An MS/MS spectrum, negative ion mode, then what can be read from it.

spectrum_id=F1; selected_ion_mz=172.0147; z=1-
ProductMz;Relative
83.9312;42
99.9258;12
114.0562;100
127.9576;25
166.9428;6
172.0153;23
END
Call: Likely inorganic or metal-containing ion. Estimated probability 0.65. RT 3.2 min. CE 40.

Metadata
Acquired on: Thermo Orbitrap Exploris 120
Sample metadata: run type: pooled QC; chromatography: HILIC; Atlantis Premier BEH Z-HILIC Column (2.1 × 100 mm, 1.7 μm); material: Tumor cells
Study: Metabolic Flux Analysis of Glycolysis and the Pentose Phosphate Pathway Using U-¹³C-Glucose Stable Isotope Tracing in Wild-type and sgTIGAR HT-29 Cl.16E Cells
